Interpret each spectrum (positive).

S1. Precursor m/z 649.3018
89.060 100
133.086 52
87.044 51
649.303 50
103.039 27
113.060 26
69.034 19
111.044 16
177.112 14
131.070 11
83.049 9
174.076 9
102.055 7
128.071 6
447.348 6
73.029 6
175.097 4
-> Small ions: 131.070 C6H11O3+, 128.071 C6H10NO2+, 113.060 C6H9O2+, 111.044 C6H7O2+, 103.039 C4H7O3+, 102.055 C4H8NO2+, 89.060 C4H9O2+, 87.044 C4H7O2+, 83.049 C5H7O+, 73.029 C3H5O2+, 69.034 C4H5O+. Formula candidates: C25H49N2O17+ (94% of fragment height). Retention 185 s.

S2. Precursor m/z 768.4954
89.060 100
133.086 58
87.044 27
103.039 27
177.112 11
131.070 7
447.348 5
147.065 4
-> C34H74NO17+; most likely C34H70O17 as [M+NH4]+. No structure assigned. Likely class: Organooxygen compounds. A better scan would help confirm this. Retention 197 s.
Annotated peaks: 147.065: C6H11O4+ | 131.070: C6H11O3+ | 103.039: C4H7O3+ | 89.060: C4H9O2+ | 87.044: C4H7O2+

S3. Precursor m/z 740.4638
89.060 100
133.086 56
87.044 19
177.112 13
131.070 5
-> Likely HO-PEG16-OH, OCCOCCOCCOCCOCCOCCOCCOCCOCCOCCOCCOCCOCCOCCOCCOCCO (C32H66O17, [M+NH4]+). Retention 195 s.
Possible structures for C32H66O17 [M+NH4]+ (probability): 0.84 HO-PEG16-OH, OCCOCCOCCOCCOCCOCCOCCOCCOCCOCCOCCOCCOCCOCCOCCOCCO | 0.16 none of these
Annotated peaks: 131.070: C6H11O3+ | 89.060: C4H9O2+ from *CCOCCO | 87.044: C4H7O2+

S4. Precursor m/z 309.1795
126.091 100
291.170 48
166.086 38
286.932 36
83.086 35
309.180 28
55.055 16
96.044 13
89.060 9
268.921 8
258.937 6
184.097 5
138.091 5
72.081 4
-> Ion formula probably C16H25N2O4+. A better scan would help confirm this. Retention 195 s.
Annotated peaks: 309.180: C16H25N2O4+ precursor | 291.170: C16H23N2O3+ (H2O lost) | 184.097: C9H14NO3+ (C7H11NO lost) | 166.086: C9H12NO2+ (C7H13NO2 lost) | 138.091: C8H12NO+ (C8H13NO3 lost) | 126.091: C7H12NO+ (C9H13NO3 lost) | 96.044: C5H6NO+ | 83.086: C6H11+ | 72.081: C4H10N+ | 55.055: C4H7+

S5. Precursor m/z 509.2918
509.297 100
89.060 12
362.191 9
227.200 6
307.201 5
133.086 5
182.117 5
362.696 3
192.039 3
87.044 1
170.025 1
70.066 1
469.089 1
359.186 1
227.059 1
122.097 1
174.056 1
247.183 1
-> Small ions: 122.097 C8H12N+, 89.060 C4H9O2+, 87.044 C4H7O2+, 70.066 C4H8N+. Retention 191 s.

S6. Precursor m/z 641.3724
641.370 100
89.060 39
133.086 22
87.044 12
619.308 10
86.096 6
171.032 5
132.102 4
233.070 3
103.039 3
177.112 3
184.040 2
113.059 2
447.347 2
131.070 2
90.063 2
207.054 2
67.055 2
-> Small ions: 132.102 C6H14NO2+, 103.039 C4H7O3+, 89.060 C4H9O2+, 87.044 C4H7O2+, 86.096 C5H12N+. Retention 206 s.

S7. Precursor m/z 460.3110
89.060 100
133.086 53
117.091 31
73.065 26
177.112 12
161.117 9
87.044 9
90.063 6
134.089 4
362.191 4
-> Likely PEG-10EO, CCOCCOCCOCCOCCOCCOCCOCCOCCOCCO (C20H42O10, [M+NH4]+). Retention 190 s.
Possible structures for C20H42O10 [M+NH4]+ (probability): 0.74 PEG-10EO, CCOCCOCCOCCOCCOCCOCCOCCOCCOCCO | 0.26 none of these
Annotated peaks: 161.117: C8H17O3+ from *CCOCCOCCOCC | 117.091: C6H13O2+ from *CCOCCOCC | 89.060: C4H9O2+ | 87.044: C4H7O2+ | 73.065: C4H9O+ from *CCOCC

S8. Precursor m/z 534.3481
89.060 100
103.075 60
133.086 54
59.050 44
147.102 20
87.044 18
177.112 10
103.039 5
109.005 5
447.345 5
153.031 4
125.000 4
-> Likely COCCOCCOCCOCCOCCOCCOCCOCCOCCOCCOCCO (C23H48O12, [M+NH4]+). Retention 189 s.
Possible structures for C23H48O12 [M+NH4]+ (probability): 0.72 COCCOCCOCCOCCOCCOCCOCCOCCOCCOCCOCCO | 0.28 none of these
Annotated peaks: 147.102: C7H15O3+ from *CCOCCOCCOC | 103.075: C5H11O2+ from *CCOCCOC | 103.039: C4H7O3+ | 89.060: C4H9O2+ | 87.044: C4H7O2+ | 59.050: C3H7O+

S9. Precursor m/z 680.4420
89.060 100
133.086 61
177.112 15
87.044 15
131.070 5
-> C30H66NO15+; most likely C30H62O15 as [M+NH4]+. No structure assigned. Likely class: Organooxygen compounds. Retention 187 s.
Possible structures for C30H62O15 [M+NH4]+ (probability): 0.43 CCOCCOCCOCCOCCOCCOCCOCCOCCOCCOCCOCCOCCOCCOCCO | 0.17 OCCOCCOCCOCCOCCOCCOCCCCOCCOCCOCCOCCOCCOCCOCCO | 0.40 none of these
Annotated peaks: 131.070: C6H11O3+ | 89.060: C4H9O2+ | 87.044: C4H7O2+

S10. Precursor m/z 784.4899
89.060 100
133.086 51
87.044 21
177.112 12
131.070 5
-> Likely HO-PEG17-OH, OCCOCCOCCOCCOCCOCCOCCOCCOCCOCCOCCOCCOCCOCCOCCOCCOCCO (C34H70O18, [M+NH4]+). Retention 199 s.
Possible structures for C34H70O18 [M+NH4]+ (probability): 0.87 HO-PEG17-OH, OCCOCCOCCOCCOCCOCCOCCOCCOCCOCCOCCOCCOCCOCCOCCOCCOCCO | 0.13 none of these
Annotated peaks: 131.070: C6H11O3+ | 89.060: C4H9O2+ from *CCOCCO | 87.044: C4H7O2+

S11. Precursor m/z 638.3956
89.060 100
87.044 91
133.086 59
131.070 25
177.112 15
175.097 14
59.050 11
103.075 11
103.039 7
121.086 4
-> C27H60NO15+; most likely C27H56O15 as [M+NH4]+. No structure assigned. Retention 185 s.
Annotated peaks: 175.097: C8H15O4+ | 131.070: C6H11O3+ | 121.086: C5H13O3+ | 103.075: C5H11O2+ | 103.039: C4H7O3+ | 89.060: C4H9O2+ | 87.044: C4H7O2+ | 59.050: C3H7O+

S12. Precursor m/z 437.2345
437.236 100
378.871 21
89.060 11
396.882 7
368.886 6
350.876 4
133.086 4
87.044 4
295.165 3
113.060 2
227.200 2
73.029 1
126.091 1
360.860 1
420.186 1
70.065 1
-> The ion is C18H38NaO10+. This ion alone may not settle the call. Retention 184 s.

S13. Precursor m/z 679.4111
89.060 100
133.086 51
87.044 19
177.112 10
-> Likely HO-PEG15-OH, OCCOCCOCCOCCOCCOCCOCCOCCOCCOCCOCCOCCOCCOCCOCCO (C30H62O16, [M+H]+). Likely class: Organooxygen compounds. Retention 192 s.
Possible structures for C30H62O16 [M+H]+ (probability): 0.86 HO-PEG15-OH, OCCOCCOCCOCCOCCOCCOCCOCCOCCOCCOCCOCCOCCOCCOCCO | 0.14 none of these
Annotated peaks: 89.060: C4H9O2+ from *CCOCCO | 87.044: C4H7O2+

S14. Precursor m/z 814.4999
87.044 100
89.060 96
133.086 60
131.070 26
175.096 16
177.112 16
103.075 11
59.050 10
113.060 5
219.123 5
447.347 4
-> C35H76NO19+; most likely C35H72O19 as [M+NH4]+. No structure assigned. A better scan would help confirm this. Retention 202 s.
Possible structures for C35H72O19 [M+NH4]+ (probability): 0.06 OCCOCCOCCOCCOCCOCCOCCOCCOCCOCCOCCOCCOCCOCCOCCOCCOCC(O)CO (in silico) | 0.04 OCCOCCOCCOCCOCC(COCCOCCOCCO)(COCCOCCOCCOCCO)COCCOCCOCCOCCO | 0.90 none of these
Annotated peaks: 447.347: C28H47O4+ | 219.123: C10H19O5+ | 175.096: C8H15O4+ | 131.070: C6H11O3+ | 113.060: C6H9O2+ | 103.075: C5H11O2+ | 89.060: C4H9O2+ | 87.044: C4H7O2+ | 59.050: C3H7O+

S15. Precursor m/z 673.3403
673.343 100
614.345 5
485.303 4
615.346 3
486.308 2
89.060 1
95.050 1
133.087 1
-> The ion is C28H58KO15+. This ion alone may not settle the call. Retention 187 s.

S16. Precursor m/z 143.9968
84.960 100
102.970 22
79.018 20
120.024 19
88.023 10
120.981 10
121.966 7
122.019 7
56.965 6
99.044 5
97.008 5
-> Reads as inorganic or metal-containing ion. Retention 200 s.

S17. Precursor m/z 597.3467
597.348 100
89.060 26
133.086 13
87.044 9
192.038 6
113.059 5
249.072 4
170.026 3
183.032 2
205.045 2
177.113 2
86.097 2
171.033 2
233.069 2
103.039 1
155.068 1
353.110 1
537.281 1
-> Small ions: 113.059 C6H9O2+, 103.039 C4H7O3+, 89.060 C4H9O2+, 87.044 C4H7O2+, 86.097 C5H12N+. Retention 201 s.

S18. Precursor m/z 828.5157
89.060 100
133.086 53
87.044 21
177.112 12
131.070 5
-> Likely OCCOCCOCCOCCOCCOCCOCCOCCOCCOCCOCCOCCOCCOCCOCCOCCOCCOCCO (C36H74O19, [M+NH4]+). Retention 202 s.
Possible structures for C36H74O19 [M+NH4]+ (probability): 0.70 OCCOCCOCCOCCOCCOCCOCCOCCOCCOCCOCCOCCOCCOCCOCCOCCOCCOCCO | 0.30 none of these
Annotated peaks: 131.070: C6H11O3+ | 89.060: C4H9O2+ from *CCOCCO | 87.044: C4H7O2+

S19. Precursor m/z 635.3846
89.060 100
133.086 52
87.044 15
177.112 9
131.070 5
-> Likely HO-PEG14-OH, OCCOCCOCCOCCOCCOCCOCCOCCOCCOCCOCCOCCOCCOCCO (C28H58O15, [M+H]+). Retention 187 s.
Possible structures for C28H58O15 [M+H]+ (probability): 0.83 HO-PEG14-OH, OCCOCCOCCOCCOCCOCCOCCOCCOCCOCCOCCOCCOCCOCCO | 0.17 none of these
Annotated peaks: 131.070: C6H11O3+ | 89.060: C4H9O2+ from *CCOCCO | 87.044: C4H7O2+

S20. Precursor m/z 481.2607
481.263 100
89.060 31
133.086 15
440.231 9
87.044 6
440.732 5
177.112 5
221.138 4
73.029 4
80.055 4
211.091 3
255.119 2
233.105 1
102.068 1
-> Tentatively decaethylene glycol, OCCOCCOCCOCCOCCOCCOCCOCCOCCOCCO (C20H42O11, [M+Na]+). Retention 188 s.
Possible structures for C20H42O11 [M+Na]+ (probability): 0.62 decaethylene glycol, OCCOCCOCCOCCOCCOCCOCCOCCOCCOCCO | 0.38 none of these
Annotated peaks: 481.263: C20H42NaO11+ precursor | 221.138: C10H21O5+ | 89.060: C4H9O2+ | 87.044: C4H7O2+ | 73.029: C3H5O2+

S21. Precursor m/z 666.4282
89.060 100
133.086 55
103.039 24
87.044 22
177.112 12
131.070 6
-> C29H64NO15+; most likely C29H60O15 as [M+NH4]+. No structure assigned. Likely class: Organooxygen compounds. Retention 186 s.
Possible structures for C29H60O15 [M+NH4]+ (probability): 0.16 COCCOCCOCCOCCOCCOCCOCCOCCOCCOCCOCCOCCOCCOCCO | 0.06 OCCOCCOCCOCCOCCOCCOCCCOCCOCCOCCOCCOCCOCCOCCO (in silico) | 0.78 none of these
Annotated peaks: 131.070: C6H11O3+ | 103.039: C4H7O3+ | 89.060: C4H9O2+ | 87.044: C4H7O2+

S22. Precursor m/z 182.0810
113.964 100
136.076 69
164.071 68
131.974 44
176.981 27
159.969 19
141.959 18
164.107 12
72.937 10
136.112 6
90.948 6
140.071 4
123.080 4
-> Ion formula probably C9H12NO3+. Some main peaks are unassigned, so the spectrum may be mixed. Retention 186 s.

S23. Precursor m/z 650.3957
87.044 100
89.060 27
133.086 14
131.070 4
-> Likely CC(=O)OCCOCCOCCOCCOCCOCCOCCOCCOCCOCCOCCOCCOCCO (C28H56O15, [M+NH4]+). Likely class: Carboxylic acids and derivatives. Retention 204 s.
Possible structures for C28H56O15 [M+NH4]+ (probability): 0.75 CC(=O)OCCOCCOCCOCCOCCOCCOCCOCCOCCOCCOCCOCCOCCO | 0.25 none of these
Annotated peaks: 131.070: C6H11O3+ | 89.060: C4H9O2+ | 87.044: C4H7O2+

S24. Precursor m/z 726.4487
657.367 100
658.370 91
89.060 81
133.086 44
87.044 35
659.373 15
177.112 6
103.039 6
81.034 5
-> Ion formula probably C31H68NO17+. A better scan would help confirm this. Some main peaks are unassigned, so the spectrum may be mixed. Retention 187 s.

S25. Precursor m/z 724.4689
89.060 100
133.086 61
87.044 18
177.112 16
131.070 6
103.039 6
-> Ion formula probably C32H70NO16+. Retention 192 s.
Possible structures for C32H66O16 [M+NH4]+ (probability): 0.11 OCCOCCOCCOCCOCCOCCOCCOCCCCOCCOCCOCCOCCOCCOCCOCCO (in silico) | 0.04 CCOCCOCCOCCOCCOCCOCCOCCOCCOCCOCCOCCOCCOCCOCCOCCO | 0.85 none of these
Annotated peaks: 131.070: C6H11O3+ | 103.039: C4H7O3+ | 89.060: C4H9O2+ | 87.044: C4H7O2+

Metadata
Organism or sample type: Homo sapiens
MS platform: Q Exactive
Study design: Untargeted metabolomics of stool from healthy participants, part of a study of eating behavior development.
Material: stool
Method: C18 RP-UHPLC, Q Exactive, positive mode
Extract: ethanol-water (9:1)
Clinical group: healthy
Dataset: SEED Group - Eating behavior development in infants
Keywords: Metabolomics
Repository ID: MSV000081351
